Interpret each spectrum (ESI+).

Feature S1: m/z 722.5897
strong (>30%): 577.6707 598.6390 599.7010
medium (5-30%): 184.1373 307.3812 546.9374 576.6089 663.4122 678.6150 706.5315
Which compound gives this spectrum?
Best ion formula, uncertain: C40H83NO7P+. What was isolated is the M+2 isotope of that ion. Eluted at 59.4 min.

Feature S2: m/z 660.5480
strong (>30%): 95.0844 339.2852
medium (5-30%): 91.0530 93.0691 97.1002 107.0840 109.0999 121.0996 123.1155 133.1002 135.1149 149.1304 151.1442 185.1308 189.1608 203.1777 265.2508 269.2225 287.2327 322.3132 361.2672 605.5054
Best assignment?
Small ions: 93.0691 C7H9+. Formula: undetermined. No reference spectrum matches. Eluted at 59.6 min.

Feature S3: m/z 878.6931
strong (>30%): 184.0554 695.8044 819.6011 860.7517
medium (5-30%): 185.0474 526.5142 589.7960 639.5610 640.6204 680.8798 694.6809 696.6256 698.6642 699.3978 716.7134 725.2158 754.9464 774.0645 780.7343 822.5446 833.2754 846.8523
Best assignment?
Best ion formula, uncertain: C52H95NO7P+. What was isolated is the M+2 isotope of that ion. Eluted at 64.1 min.

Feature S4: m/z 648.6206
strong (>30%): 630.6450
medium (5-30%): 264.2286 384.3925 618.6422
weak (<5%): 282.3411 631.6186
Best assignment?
Reads as inorganic or metal-containing ion. This scan alone may not settle the call. Confidence 0.78. Eluted at 64.9 min.

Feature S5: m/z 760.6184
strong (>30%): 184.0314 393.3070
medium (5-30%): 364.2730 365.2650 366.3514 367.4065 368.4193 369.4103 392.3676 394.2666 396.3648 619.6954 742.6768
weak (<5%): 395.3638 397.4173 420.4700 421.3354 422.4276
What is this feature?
Best ion formula, uncertain: C43H87NO7P+. This scan alone may not settle the call. Confidence 0.56. Eluted at 63.3 min.
Annotated peaks: 369.4103: C25H53O+

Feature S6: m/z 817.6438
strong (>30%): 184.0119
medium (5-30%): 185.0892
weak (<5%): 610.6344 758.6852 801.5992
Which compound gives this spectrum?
Best ion formula, uncertain: C45H90N2O8P+. Eluted at 63.1 min.
Annotated peaks: 184.0119: C6H4N2O5+•

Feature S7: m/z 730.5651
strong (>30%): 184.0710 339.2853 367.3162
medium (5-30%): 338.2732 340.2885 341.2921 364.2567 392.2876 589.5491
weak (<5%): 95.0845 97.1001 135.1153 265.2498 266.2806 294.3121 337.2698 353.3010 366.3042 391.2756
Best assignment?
Best ion formula, uncertain: C41H79NO7P+. What was isolated is the M+2 isotope of that ion. Eluted at 60.3 min.

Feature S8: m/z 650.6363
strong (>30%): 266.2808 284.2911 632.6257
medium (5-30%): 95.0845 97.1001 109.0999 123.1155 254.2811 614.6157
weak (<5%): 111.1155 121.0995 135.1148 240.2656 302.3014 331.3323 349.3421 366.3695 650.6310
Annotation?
Mass differences fit H2O to 632.6257, 2 H2O to 614.6157. Formula: undetermined. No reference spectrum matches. Eluted at 62.2 min.

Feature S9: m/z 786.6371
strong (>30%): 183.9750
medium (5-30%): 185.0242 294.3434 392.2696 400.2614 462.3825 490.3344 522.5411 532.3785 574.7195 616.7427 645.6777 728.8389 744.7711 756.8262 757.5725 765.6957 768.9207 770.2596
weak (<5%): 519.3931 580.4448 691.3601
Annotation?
Best ion formula, uncertain: C45H89NO7P+. Eluted at 65.1 min.

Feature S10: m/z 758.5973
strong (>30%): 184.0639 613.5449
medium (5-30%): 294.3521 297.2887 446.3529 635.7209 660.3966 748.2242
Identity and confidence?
Best ion formula, uncertain: C43H83NO7P+. What was isolated is the M+2 isotope of that ion. Confidence 0.69. Eluted at 61.3 min.

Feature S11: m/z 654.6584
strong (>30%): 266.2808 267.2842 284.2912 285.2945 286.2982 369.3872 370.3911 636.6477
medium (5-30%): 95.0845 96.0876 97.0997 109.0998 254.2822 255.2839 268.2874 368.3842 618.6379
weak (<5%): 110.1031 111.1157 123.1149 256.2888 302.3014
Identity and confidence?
Mass differences fit H2O to 636.6477, 2 H2O to 618.6379. Formula: undetermined. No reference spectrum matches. Eluted at 66.1 min.

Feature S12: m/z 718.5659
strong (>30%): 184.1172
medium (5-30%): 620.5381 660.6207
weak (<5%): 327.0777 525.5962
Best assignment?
The ion is C40H79NO7P+. What was isolated is the M+2 isotope of that ion. Eluted at 58.4 min.

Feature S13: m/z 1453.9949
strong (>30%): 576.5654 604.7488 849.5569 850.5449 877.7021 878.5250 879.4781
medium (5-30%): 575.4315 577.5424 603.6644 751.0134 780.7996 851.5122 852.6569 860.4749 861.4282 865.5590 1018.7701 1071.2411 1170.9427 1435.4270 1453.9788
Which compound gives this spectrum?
Best ion formula, uncertain: C79H146NaO17P2+. What was isolated is the M+2 isotope of that ion. Eluted at 66.4 min.

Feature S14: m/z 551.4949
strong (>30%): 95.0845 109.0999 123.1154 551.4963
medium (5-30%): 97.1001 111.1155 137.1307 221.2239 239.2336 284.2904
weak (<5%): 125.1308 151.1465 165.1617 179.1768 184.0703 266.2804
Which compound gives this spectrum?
Best ion formula, uncertain: C35H65O4+. What was isolated is the M+2 isotope of that ion. Eluted at 57.1 min.

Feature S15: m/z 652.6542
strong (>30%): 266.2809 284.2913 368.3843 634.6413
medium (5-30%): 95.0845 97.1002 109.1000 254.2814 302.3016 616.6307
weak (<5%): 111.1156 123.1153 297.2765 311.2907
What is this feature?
Mass differences fit H2O to 634.6413, 2 H2O to 616.6307. Formula: undetermined. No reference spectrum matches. Eluted at 64.2 min.

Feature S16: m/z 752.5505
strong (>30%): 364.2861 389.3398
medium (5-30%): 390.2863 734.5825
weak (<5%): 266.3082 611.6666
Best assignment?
Formula candidates: C39H78NO12+ (score 0.28, explains 74%). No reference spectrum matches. Eluted at 57.9 min.

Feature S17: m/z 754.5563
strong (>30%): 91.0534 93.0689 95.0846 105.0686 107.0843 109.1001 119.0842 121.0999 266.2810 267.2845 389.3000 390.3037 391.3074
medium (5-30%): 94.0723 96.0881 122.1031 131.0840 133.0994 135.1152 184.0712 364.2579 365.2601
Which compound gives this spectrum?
Small ions: 91.0534 C7H7+. Commonly read as 91.0534 (benzyl or tropylium), though other structures fit. Formula: undetermined. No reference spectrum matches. Eluted at 57.7 min.

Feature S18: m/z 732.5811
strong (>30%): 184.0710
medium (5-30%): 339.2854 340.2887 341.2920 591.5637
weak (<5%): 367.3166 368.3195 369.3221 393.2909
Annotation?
Best ion formula, uncertain: C41H81NO7P+. What was isolated is the M+2 isotope of that ion. Eluted at 61.7 min.

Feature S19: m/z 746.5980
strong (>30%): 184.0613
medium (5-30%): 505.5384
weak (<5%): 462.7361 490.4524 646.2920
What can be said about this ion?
Formula candidates: C42H86NO5P2+ (score 0.10, explains 69%). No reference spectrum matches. Eluted at 61.9 min.

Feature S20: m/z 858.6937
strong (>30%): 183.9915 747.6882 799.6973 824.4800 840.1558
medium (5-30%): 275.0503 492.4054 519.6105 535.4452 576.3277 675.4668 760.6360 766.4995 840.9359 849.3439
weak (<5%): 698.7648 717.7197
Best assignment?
Best ion formula, uncertain: C49H97NO8P+. This scan alone may not settle the call. Confidence 0.67. Eluted at 61.6 min.
Annotated peaks: 799.6973: C48H96O6P+ loss of CHNO2; 760.6360: C47H87NO4P+ loss of C2H10O4; 747.6882: C48H91O5+ loss of CH6NO3P; 492.4054: C30H54NO4+; 183.9915: C7H5O4P+•

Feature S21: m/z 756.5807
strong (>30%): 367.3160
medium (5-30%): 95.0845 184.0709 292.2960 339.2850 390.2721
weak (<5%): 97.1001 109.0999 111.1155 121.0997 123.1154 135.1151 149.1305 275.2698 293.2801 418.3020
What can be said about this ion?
Best ion formula, uncertain: C43H81NO7P+. What was isolated is the M+2 isotope of that ion. Eluted at 60.8 min.

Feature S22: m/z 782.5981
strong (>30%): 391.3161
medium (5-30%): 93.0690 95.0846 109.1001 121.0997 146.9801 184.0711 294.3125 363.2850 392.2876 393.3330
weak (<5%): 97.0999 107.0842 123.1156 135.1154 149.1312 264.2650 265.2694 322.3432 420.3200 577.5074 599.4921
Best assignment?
Small ions: 95.0846 C7H11+, 93.0690 C7H9+. Formula: undetermined. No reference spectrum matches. Eluted at 62.5 min.

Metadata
Species: Homo sapiens
Mass spectrometer: LTQ Orbitrap Velos
Preparation in this study: MPLEx chloroform/methanol extraction of cell monolayers; lipid (organic) phase analysed by LC-MS/MS on an LTQ Orbitrap Velos, positive mode, C18 (HSST3) column.
Extract: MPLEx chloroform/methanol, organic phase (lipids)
Material: cultured lung cells, lipid extract
Treatment: pandemic H1N1 influenza virus (Cal04)
Time: 24 h
Strain: Calu-3
Method: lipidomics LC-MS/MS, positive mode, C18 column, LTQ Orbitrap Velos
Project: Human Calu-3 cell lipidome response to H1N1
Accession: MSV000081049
